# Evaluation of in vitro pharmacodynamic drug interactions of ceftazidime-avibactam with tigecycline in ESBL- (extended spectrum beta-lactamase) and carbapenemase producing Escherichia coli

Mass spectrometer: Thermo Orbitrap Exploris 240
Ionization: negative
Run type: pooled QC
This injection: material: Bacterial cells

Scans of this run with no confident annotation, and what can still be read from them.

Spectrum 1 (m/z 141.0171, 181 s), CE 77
59.014:100 = C2H3O2- (C2H3NaO2 lost)
ID: Ion formula probably C4H6NaO4-. Another ion of the same compound would help confirm this. Estimated probability 0.79.

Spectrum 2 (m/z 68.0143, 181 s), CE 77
68.014:100 = C3H2NO- precursor, 50.004:47 = C3N- (H2O lost), 40.596:4
ID: Likely formula C3H3NO ([M-H]-, ion C3H2NO-). This scan alone may not settle the call. Estimated probability 0.84.

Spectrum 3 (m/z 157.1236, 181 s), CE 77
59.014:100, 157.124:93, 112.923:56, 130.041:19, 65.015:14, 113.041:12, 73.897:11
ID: Likely formula C9H18O2 ([M-H]-, ion C9H17O2-). The spectrum may be mixed.

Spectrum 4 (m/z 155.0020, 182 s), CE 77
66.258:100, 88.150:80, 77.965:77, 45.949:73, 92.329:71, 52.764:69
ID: Ion formula probably C3H7O5S-. Another ion of the same compound would help confirm this. Some main peaks are unassigned, so the spectrum may be mixed.

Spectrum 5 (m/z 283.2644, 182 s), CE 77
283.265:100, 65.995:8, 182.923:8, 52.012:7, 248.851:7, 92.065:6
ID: Ion formula probably C18H35O2-.

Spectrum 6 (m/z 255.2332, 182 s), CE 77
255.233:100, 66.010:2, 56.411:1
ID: Composition C16H31O2-; not identified further. This scan alone may not settle the call.

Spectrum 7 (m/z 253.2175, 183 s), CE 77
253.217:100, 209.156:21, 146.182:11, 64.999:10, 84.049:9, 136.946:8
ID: Composition C16H29O2-; not identified further. Possibly formed in the source.

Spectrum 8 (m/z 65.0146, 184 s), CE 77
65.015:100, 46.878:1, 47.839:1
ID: Composition C3HN2-; not identified further. Another ion of the same compound would help confirm this.

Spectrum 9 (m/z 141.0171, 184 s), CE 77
59.014:100 = C2H3O2- (C2H3NaO2 lost)
ID: Ion formula probably C4H6NaO4-. Another ion of the same compound would help confirm this. Estimated probability 0.88.

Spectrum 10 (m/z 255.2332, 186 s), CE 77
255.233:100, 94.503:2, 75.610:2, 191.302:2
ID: Composition C16H31O2-; not identified further. This scan alone may not settle the call.

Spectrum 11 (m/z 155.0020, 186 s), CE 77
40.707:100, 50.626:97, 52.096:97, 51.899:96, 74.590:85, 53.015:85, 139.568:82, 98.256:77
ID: Ion formula probably C3H7O5S-. This scan alone may not settle the call. Some main peaks are unassigned, so the spectrum may be mixed.

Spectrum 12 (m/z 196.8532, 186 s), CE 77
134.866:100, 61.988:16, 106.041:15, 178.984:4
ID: Likely inorganic or metal-containing ion. This scan alone may not settle the call. Estimated probability 0.78. The spectrum may be mixed.

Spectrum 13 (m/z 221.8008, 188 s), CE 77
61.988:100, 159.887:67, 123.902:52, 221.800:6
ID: Likely inorganic or metal-containing ion. Estimated probability 0.65. The spectrum may be mixed.

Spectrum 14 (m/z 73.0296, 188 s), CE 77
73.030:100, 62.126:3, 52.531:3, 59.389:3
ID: Composition C3H5O2-; not identified further. This scan alone may not settle the call.

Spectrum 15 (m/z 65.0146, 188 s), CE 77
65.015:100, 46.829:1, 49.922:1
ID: Composition C3HN2-; not identified further. Another ion of the same compound would help confirm this.

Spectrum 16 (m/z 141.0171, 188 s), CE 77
59.014:100 = C2H3O2- (C2H3NaO2 lost)
ID: Ion formula probably C4H6NaO4-. Another ion of the same compound would help confirm this. Estimated probability 0.77.

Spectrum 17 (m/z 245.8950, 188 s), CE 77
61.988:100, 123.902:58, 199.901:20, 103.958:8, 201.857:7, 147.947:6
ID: Likely inorganic or metal-containing ion. Estimated probability 0.80.

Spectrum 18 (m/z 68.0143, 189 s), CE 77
68.014:100 = C3H2NO- precursor, 50.004:55 = C3N- (H2O lost), 48.763:9, 42.913:8, 53.552:7, 54.168:7
ID: Likely formula C3H3NO ([M-H]-, ion C3H2NO-). This scan alone may not settle the call. Estimated probability 0.84.
Possible structures for C3H3NO [M-H]- (probability): 0.17 2-aminocycloprop-2-en-1-one, Nc1cc1=O; 0.06 Propiolamide, C#CC(N)=O; 0.04 2-hydroxyprop-2-enenitrile, C=C(O)C#N; 0.73 none of these

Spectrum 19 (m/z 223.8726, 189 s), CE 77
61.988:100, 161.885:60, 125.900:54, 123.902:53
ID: Likely inorganic or metal-containing ion. Estimated probability 0.80.
